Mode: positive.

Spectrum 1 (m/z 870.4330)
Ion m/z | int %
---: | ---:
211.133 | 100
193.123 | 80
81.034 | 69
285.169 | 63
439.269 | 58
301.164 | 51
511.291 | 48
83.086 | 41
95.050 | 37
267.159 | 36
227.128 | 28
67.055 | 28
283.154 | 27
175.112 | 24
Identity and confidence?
Ion formula probably C39H68NO20+.
Fragment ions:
  67.055 C5H7+
  81.034 C5H5O+
  83.086 C6H11+
  95.050 C6H7O+
  175.112 C12H15O+
  193.123 C12H17O2+
  211.133 C12H19O3+
  227.128 C12H19O4+
  267.159 C15H23O4+
  283.154 C15H23O5+
  285.169 C15H25O5+
  301.164 C15H25O6+
  439.269 C24H39O7+
  511.291 C27H43O9+

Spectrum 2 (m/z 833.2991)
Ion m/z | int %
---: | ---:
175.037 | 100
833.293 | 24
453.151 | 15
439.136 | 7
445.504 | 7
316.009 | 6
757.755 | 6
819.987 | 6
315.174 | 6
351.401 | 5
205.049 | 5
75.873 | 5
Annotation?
Likely formula C42H50O16 ([M+Na]+, ion C42H50NaO16+). Estimated probability 0.82.
Candidates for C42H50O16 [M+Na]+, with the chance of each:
  COc1cc(C(O)C(CO)Oc2c(OC)cc(C3OCC4C(c5cc(OC)c(OC(CO)C(O)c6ccc(O)c(OC)c6)c(OC)c5)OCC34)cc2OC)ccc1O: 22%
  COc1cc(C(O)C(CO)Oc2ccc(C(O)C(CO)Oc3c(OC)cc(C4OCC5C(c6cc(OC)c(O)c(OC)c6)OCC45)cc3OC)cc2OC)ccc1O: 6%
  COc1cc(C(O)C(CO)Oc2c(OC)cc(C(O)C(CO)Oc3c(OC)cc(C4Oc5c(OC)cc(C=CCO)cc5C4CO)cc3OC)cc2OC)ccc1O: 5%
  COc1cc(C(O)C(CO)Oc2c(OC)cc(C3OCC4C(c5cc(OC)c(OC(CO)C(O)c6cccc(O)c6OC)c(OC)c5)OCC34)cc2OC)ccc1O: 4%
  none of these: 63%
Fragment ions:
  175.037 C8H8NaO3+
  205.049 C9H10NaO4+
  315.174 C23H23O+
  453.151 C32H21O3+
  833.293 C42H50NaO16+ precursor

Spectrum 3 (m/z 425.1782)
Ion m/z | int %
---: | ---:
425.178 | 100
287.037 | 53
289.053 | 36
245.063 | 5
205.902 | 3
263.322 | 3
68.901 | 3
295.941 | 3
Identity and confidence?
Likely formula C19H30O9 ([M+Na]+, ion C19H30NaO9+).

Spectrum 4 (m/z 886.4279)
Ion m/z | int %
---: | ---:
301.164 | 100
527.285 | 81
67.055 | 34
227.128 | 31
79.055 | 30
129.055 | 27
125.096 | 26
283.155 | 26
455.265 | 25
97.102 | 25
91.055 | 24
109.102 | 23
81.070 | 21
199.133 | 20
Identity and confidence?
Ion formula probably C39H68NO21+.
Fragment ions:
  67.055 C5H7+
  79.055 C6H7+
  81.070 C6H9+
  91.055 C7H7+
  97.102 C7H13+
  109.102 C8H13+
  125.096 C8H13O+
  129.055 C6H9O3+
  199.133 C11H19O3+
  227.128 C12H19O4+
  283.155 C15H23O5+
  301.164 C15H25O6+
  455.265 C24H39O8+
  527.285 C27H43O10+

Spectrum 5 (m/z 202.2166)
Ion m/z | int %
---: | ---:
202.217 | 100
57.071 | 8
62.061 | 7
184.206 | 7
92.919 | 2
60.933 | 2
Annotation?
Likely formula C12H27NO ([M+H]+, ion C12H28NO+). Estimated probability 0.75.
Candidates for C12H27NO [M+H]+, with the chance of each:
  2-(8-methylnonylamino)ethanol, CC(C)CCCCCCCNCCO: 11%
  8-amino-2-methylundecan-6-ol, CCCC(N)CC(O)CCCC(C)C: 3%
  none of these: 86%
Fragment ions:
  57.071 C4H9+
  62.061 C2H8NO+
  184.206 C12H26N+ (H2O lost)
  202.217 C12H28NO+ precursor

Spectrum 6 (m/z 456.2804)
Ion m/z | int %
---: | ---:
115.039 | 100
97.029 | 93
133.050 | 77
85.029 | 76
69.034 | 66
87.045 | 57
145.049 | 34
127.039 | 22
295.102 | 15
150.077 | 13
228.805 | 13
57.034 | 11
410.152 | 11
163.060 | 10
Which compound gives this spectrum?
Tentatively CCCCCCCCOC1OC(COC2OC(C)C(O)C(O)C2O)C(O)C(O)C1O or a related isomer (C20H38O10, [M+NH4]+). Estimated probability 0.52.
Fragment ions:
  57.034 C3H5O+
  69.034 C4H5O+
  85.029 C4H5O2+
  87.045 C4H7O2+
  97.029 C5H5O2+
  115.039 C5H7O3+
  127.039 C6H7O3+
  133.050 C5H9O4+
  145.049 C6H9O4+
  150.077 C5H12NO4+
  163.060 C6H11O5+

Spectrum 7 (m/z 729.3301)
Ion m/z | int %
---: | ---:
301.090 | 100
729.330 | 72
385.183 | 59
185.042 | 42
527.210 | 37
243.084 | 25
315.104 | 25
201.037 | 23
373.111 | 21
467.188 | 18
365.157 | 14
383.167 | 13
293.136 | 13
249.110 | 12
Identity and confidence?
Likely formula C33H54O16 ([M+Na]+, ion C33H54NaO16+). This ion alone may not settle the call. Estimated probability 0.70.
Fragment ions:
  185.042 C6H10NaO5+
  201.037 C6H10NaO6+
  243.084 C9H16NaO6+
  249.110 C12H18NaO4+
  293.136 C14H22NaO5+
  301.090 C11H18NaO8+
  373.111 C14H22NaO10+
  527.210 C23H36NaO12+
  729.330 C33H54NaO16+ precursor

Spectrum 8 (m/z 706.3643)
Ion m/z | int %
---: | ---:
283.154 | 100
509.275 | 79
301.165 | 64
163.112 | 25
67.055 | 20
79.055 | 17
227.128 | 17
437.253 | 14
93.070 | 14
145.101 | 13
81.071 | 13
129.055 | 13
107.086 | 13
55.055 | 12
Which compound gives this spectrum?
A weak lead: MGDG 24:5;O5, C33H52O15, [M+NH4]+. Estimated probability 0.50.
Fragment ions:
  55.055 C4H7+
  67.055 C5H7+
  79.055 C6H7+
  81.071 C6H9+
  93.070 C7H9+
  107.086 C8H11+
  129.055 C6H9O3+
  145.101 C11H13+
  163.112 C11H15O+
  227.128 C12H19O4+
  283.154 C15H23O5+
  301.165 C15H25O6+
  509.275 C27H41O9+

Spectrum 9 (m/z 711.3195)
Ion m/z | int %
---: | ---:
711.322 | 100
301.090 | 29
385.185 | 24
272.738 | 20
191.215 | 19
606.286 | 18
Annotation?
Likely formula C33H52O15 ([M+Na]+, ion C33H52NaO15+). This ion alone may not settle the call. Estimated probability 0.86.
Fragment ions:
  301.090 C11H18NaO8+
  385.185 C17H30NaO8+
  711.322 C33H52NaO15+ precursor

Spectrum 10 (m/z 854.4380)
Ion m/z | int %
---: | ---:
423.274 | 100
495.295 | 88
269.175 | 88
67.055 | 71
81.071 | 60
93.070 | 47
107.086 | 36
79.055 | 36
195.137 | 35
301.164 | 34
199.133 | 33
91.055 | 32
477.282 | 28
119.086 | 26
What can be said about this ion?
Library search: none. No confident formula. Low-mass fragments fit 119.086 C9H11+, 107.086 C8H11+, 93.070 C7H9+, 91.055 C7H7+, 79.055 C6H7+.

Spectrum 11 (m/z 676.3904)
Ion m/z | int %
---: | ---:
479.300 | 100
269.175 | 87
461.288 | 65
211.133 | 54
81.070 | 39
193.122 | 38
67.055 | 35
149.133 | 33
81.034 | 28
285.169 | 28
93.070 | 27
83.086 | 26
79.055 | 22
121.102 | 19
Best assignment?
A weak lead: MGDG 24:4;O3, C33H54O13, [M+NH4]+. Estimated probability 0.53.
Fragment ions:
  67.055 C5H7+
  79.055 C6H7+
  81.034 C5H5O+
  81.070 C6H9+
  83.086 C6H11+
  93.070 C7H9+
  121.102 C9H13+
  149.133 C11H17+
  193.122 C12H17O2+
  211.133 C12H19O3+
  269.175 C15H25O4+
  479.300 C27H43O7+

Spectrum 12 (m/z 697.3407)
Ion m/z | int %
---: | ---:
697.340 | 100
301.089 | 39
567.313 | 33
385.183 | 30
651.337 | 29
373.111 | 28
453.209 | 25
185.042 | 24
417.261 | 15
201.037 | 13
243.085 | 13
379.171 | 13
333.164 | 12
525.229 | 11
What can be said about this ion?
Ion formula probably C33H54NaO14+. Estimated probability 0.63.
Fragment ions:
  185.042 C6H10NaO5+
  201.037 C6H10NaO6+
  243.085 C9H16NaO6+
  301.089 C11H18NaO8+
  333.164 C26H21+
  373.111 C14H22NaO10+
  379.171 C27H23O2+
  417.261 C23H38NaO5+
  651.337 C32H52NaO12+ (CH2O2 lost)
  697.340 C33H54NaO14+ precursor

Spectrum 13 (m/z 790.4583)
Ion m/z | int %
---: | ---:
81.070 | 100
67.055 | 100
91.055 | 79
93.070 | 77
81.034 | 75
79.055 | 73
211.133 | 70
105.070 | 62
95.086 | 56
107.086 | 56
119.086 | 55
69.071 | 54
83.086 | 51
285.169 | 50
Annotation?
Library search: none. No confident formula. Low-mass fragments fit 119.086 C9H11+, 107.086 C8H11+, 105.070 C8H9+, 95.086 C7H11+, 93.070 C7H9+, 91.055 C7H7+, 83.086 C6H11+, 81.070 C6H9+, 81.034 C5H5O+, 79.055 C6H7+.

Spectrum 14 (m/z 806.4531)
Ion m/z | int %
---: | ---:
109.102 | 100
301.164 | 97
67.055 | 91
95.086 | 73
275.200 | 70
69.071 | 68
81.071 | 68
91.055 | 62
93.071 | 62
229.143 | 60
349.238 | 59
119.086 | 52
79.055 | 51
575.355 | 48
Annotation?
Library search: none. No confident formula. Low-mass fragments fit 119.086 C9H11+, 109.102 C8H13+, 95.086 C7H11+, 93.071 C7H9+, 91.055 C7H7+, 81.071 C6H9+, 79.055 C6H7+.

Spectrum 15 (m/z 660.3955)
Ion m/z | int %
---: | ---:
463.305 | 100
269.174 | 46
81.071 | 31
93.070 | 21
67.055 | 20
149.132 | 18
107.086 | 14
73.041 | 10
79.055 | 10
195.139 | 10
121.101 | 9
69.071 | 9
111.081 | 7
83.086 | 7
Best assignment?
Likely formula C33H54O12 ([M+NH4]+, ion C33H58NO12+). Estimated probability 0.79.
Fragment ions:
  67.055 C5H7+
  69.071 C5H9+
  79.055 C6H7+
  81.071 C6H9+
  83.086 C6H11+
  93.070 C7H9+
  107.086 C8H11+
  111.081 C7H11O+
  121.101 C9H13+
  149.132 C11H17+
  195.139 C12H19O2+
  269.174 C15H25O4+
  463.305 C27H43O6+

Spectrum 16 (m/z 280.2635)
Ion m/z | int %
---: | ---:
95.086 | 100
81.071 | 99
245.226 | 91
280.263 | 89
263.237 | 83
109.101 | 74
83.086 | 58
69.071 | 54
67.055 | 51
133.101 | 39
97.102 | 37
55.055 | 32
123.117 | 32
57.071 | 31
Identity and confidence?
A weak lead: FA 18:2 amide, C18H33NO, [M+H]+. Estimated probability 0.66.
Fragment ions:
  55.055 C4H7+
  57.071 C4H9+
  67.055 C5H7+
  69.071 C5H9+
  81.071 C6H9+
  83.086 C6H11+
  95.086 C7H11+
  97.102 C7H13+
  109.101 C8H13+
  123.117 C9H15+
  133.101 C10H13+
  245.226 C18H29+ (H2O + NH3 lost)
  263.237 C18H31O+ (NH3 lost)
  280.263 C18H34NO+ precursor

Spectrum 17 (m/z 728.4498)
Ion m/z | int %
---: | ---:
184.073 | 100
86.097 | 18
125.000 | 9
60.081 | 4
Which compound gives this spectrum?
A weak lead: PS 32:4, C38H66NO10P, [M+H]+. Estimated probability 0.66.
Fragment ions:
  86.097 C5H12N+
  125.000 C2H6O4P+
  184.073 C5H15NO4P+

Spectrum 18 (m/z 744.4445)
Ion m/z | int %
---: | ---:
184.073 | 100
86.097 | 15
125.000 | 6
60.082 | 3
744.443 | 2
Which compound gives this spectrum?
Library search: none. Candidate ion formulas, none certain: C38H67NO11P+, score 0.18. Low-mass fragments fit 86.097 C5H12N+.

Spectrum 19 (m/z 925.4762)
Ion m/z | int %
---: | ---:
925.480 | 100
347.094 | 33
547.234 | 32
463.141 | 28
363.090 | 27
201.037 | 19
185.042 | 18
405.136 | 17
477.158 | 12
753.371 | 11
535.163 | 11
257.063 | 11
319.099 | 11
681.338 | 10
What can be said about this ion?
Ion formula probably C45H74NaO18+. Estimated probability 0.65.
Fragment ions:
  185.042 C6H10NaO5+
  201.037 C6H10NaO6+
  363.090 C12H20NaO11+
  463.141 C26H23O8+
  477.158 C18H30NaO13+
  535.163 C20H32NaO15+
  925.480 C45H74NaO18+ precursor

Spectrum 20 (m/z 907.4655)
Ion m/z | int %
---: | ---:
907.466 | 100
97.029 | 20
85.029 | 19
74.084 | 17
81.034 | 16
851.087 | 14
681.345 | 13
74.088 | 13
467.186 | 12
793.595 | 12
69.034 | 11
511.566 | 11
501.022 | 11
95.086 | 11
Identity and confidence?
Ion formula probably C45H72NaO17+. Estimated probability 0.56.
Fragment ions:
  69.034 C4H5O+
  81.034 C5H5O+
  85.029 C4H5O2+
  95.086 C7H11+
  97.029 C5H5O2+
  467.186 C30H27O5+
  681.345 C33H54NaO13+
  907.466 C45H72NaO17+ precursor

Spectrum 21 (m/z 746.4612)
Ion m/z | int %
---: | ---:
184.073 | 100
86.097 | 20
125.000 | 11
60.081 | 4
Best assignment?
A weak lead: PC 30:4;O3, C38H68NO11P, [M+H]+. Estimated probability 0.56.
Fragment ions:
  86.097 C5H12N+
  125.000 C2H6O4P+
  184.073 C5H15NO4P+

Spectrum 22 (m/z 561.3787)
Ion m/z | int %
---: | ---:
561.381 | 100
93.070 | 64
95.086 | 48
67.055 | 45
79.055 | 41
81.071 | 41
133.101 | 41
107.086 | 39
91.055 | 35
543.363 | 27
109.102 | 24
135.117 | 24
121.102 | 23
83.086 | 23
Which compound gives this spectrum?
Likely formula C33H52O7 ([M+H]+, ion C33H53O7+). Estimated probability 0.72.
Fragment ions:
  67.055 C5H7+
  79.055 C6H7+
  81.071 C6H9+
  83.086 C6H11+
  91.055 C7H7+
  93.070 C7H9+
  95.086 C7H11+
  107.086 C8H11+
  109.102 C8H13+
  121.102 C9H13+
  133.101 C10H13+
  135.117 C10H15+
  561.381 C33H53O7+ precursor

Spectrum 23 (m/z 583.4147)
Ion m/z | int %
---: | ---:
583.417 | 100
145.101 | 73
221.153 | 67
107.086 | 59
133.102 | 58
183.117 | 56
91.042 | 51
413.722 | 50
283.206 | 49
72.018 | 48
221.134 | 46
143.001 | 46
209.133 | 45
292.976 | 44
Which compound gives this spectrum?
Ion formula probably C40H55O3+. Estimated probability 0.78.
Candidates, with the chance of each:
  violaxanthin, CC(C=CC=C(C)C=CC12OC1(C)CC(O)CC2(C)C)=CC=CC=C(C)C=CC=C(C)C=CC12OC1(C)CC(O)CC2(C)C as [M+H-H2O]+: 22%
  7,8-Didehydrodeepoxysalmoxanthin/ Gobiusxanthin, CC(C#CC1=C(C)CC(O)CC1(C)C)=CC=CC(C)=CC=CC=C(C)C=CC=C(C)C=CC1(O)C(C)=CC(O)CC1(C)C as [M+H]+: 3%
  none of these: 75%
Fragment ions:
  107.086 C8H11+
  133.102 C10H13+
  145.101 C11H13+
  183.117 C14H15+
  209.133 C16H17+
  221.134 C17H17+
  221.153 C14H21O2+
  283.206 C20H27O+
  583.417 C40H55O3+ precursor

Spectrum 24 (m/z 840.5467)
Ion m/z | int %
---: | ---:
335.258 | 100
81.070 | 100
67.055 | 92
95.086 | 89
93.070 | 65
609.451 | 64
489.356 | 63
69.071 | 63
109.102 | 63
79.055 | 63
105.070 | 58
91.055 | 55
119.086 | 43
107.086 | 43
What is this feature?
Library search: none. No confident formula. Low-mass fragments fit 119.086 C9H11+, 109.102 C8H13+, 107.086 C8H11+, 105.070 C8H9+, 95.086 C7H11+, 93.070 C7H9+, 91.055 C7H7+, 81.070 C6H9+.
